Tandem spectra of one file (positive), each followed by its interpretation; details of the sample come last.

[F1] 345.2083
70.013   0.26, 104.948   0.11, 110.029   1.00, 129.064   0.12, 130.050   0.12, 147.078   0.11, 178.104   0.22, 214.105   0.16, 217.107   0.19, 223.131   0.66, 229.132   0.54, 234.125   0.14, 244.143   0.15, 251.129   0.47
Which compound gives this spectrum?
Fragments with one fitting formula: 130.050 C5H8NO3+. No formula scored well. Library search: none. RT = 4.6 min

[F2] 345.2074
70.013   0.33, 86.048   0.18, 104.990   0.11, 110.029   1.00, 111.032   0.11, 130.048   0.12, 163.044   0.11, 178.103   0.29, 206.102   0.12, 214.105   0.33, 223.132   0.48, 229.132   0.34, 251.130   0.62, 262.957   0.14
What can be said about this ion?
No formula scored well. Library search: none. RT = 4.6 min

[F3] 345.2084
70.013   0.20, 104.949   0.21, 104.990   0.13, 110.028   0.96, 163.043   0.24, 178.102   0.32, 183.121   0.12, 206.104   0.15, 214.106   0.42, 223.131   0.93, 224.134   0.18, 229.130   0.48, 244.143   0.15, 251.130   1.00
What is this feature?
No formula scored well. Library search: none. RT = 4.6 min

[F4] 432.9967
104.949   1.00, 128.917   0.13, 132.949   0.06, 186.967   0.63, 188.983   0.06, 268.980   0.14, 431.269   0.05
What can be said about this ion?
Reads as inorganic or metal-containing ion. RT = 5.8 min

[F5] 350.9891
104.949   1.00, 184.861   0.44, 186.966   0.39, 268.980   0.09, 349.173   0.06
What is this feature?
Reads as inorganic or metal-containing ion. RT = 6.3 min

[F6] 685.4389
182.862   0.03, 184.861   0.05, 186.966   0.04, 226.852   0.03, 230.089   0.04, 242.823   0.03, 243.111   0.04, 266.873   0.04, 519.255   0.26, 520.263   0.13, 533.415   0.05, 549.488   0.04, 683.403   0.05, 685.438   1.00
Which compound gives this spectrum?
Tentative composition C42H63NaO4P+. This ion alone may not settle the call. RT = 6.4 min

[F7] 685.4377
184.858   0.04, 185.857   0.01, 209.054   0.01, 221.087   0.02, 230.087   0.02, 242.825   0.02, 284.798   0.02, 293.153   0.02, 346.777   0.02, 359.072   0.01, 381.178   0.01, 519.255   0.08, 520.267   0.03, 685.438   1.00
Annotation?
Composition C42H63NaO4P+; not identified further. This ion alone may not settle the call. RT = 6.6 min

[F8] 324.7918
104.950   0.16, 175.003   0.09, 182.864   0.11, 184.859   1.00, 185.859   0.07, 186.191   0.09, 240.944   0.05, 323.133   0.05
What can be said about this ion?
Reads as inorganic or metal-containing ion. RT = 6.9 min

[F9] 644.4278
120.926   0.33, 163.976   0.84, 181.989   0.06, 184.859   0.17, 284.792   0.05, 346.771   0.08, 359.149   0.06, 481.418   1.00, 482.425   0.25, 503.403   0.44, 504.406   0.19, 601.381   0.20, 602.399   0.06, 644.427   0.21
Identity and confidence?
Likely the lipid PE 27:0 (C32H64NO8P, [M+Na]+). RT = 6.9 min.
Peak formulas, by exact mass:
- 503.403: C30H56NaO4+
- 601.381: C30H59NaO8P+ (loss of C2H5N)
- 644.427: C32H64NNaO8P+ (precursor)

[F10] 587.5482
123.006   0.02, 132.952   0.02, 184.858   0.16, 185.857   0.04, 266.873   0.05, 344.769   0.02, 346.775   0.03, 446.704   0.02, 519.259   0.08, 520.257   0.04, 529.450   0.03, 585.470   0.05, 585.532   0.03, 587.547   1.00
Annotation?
Reads as inorganic or metal-containing ion. RT = 7.0 min

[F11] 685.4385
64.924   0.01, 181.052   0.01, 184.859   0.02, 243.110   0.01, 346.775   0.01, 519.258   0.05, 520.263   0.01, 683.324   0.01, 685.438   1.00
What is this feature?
Tentative composition C42H63NaO4P+. This ion alone may not settle the call. RT = 7.1 min

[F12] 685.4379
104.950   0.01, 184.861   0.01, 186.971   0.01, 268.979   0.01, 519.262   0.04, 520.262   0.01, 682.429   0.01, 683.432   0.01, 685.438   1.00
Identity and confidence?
Composition C42H63NaO4P+; not identified further. This ion alone may not settle the call. RT = 7.2 min

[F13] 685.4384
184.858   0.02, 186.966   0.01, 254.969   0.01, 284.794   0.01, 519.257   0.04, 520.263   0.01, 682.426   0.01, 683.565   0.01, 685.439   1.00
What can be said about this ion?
Tentative composition C42H63NaO4P+. This ion alone may not settle the call. RT = 7.3 min

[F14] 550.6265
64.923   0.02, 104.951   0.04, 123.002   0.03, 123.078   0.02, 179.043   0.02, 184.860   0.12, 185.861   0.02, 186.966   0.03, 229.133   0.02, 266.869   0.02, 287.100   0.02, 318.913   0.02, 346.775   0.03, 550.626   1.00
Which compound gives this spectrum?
Reads as inorganic or metal-containing ion. This scan alone may not settle the call. RT = 7.3 min

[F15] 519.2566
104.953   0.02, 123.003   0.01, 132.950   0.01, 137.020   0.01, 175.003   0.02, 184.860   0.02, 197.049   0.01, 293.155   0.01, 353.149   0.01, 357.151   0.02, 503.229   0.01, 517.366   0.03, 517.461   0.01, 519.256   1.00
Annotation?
Tentative composition C27H34F3N4O3+. This scan alone may not settle the call. RT = 7.6 min

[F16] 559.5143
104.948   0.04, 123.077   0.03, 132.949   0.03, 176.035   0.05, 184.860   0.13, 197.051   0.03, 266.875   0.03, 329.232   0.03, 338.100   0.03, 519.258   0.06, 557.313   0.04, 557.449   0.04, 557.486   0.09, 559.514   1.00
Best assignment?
Reads as inorganic or metal-containing ion. This scan alone may not settle the call. RT = 7.7 min

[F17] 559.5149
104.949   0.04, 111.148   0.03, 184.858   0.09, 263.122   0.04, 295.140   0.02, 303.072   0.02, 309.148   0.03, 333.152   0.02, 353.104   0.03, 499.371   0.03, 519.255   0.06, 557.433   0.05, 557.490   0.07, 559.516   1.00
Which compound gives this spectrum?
Reads as inorganic or metal-containing ion. This scan alone may not settle the call. RT = 7.7 min

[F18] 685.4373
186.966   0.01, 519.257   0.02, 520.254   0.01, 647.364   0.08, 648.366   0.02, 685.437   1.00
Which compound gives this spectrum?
Tentative composition C42H63NaO4P+. This ion alone may not settle the call. RT = 7.8 min

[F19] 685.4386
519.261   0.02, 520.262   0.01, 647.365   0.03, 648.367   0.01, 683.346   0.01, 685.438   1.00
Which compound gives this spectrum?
Tentative composition C42H63NaO4P+. This ion alone may not settle the call. RT = 7.8 min

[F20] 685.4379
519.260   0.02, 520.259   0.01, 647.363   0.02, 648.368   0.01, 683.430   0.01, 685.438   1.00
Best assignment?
Tentative composition C42H63NaO4P+. This ion alone may not settle the call. RT = 7.9 min

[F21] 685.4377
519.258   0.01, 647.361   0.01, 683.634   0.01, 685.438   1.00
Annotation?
Tentative composition C42H63NaO4P+. This ion alone may not settle the call. RT = 7.9 min

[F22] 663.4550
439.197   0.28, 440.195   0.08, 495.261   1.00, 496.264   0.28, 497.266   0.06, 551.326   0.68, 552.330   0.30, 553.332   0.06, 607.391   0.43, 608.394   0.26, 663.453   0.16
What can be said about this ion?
Composition C42H64O4P+; not identified further. Much of the strong signal is not assigned to this ion. RT = 8.4 min

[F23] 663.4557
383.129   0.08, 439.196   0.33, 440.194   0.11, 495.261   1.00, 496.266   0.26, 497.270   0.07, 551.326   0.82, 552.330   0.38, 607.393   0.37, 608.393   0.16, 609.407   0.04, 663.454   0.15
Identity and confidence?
Tentative composition C42H64O4P+. This ion alone may not settle the call. RT = 8.4 min

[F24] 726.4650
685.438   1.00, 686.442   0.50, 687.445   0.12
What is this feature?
Formula candidates: C35H68NO14+ (96% of fragment height). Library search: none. RT = 8.4 min

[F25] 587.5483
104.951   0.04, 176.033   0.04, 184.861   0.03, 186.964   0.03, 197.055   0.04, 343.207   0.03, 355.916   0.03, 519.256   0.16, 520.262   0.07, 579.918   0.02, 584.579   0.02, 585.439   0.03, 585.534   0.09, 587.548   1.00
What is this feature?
Reads as inorganic or metal-containing ion. This scan alone may not settle the call. RT = 9.1 min

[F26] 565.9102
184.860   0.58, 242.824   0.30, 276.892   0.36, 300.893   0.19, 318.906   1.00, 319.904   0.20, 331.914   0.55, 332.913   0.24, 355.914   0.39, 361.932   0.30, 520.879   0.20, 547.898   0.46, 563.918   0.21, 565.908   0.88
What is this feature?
Reads as inorganic or metal-containing ion. RT = 9.3 min

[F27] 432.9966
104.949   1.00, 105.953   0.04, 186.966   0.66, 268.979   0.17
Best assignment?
Reads as inorganic or metal-containing ion. RT = 9.4 min

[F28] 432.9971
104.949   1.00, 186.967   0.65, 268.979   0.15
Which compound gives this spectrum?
Reads as inorganic or metal-containing ion. RT = 9.4 min

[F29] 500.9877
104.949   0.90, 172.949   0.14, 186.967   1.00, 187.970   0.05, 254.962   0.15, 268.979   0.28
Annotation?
Reads as inorganic or metal-containing ion. RT = 9.4 min

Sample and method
Source: Paenibacillus peoriae
Instrument: impact HD
Study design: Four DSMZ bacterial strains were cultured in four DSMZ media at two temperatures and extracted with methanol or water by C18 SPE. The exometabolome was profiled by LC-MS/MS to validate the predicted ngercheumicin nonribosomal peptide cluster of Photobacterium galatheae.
Sample: medium: DSMZ medium 535; setting: growth temperature 28 C; extract: methanol; strain: DSM 8320
Project: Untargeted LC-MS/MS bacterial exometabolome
Tags: Natural products
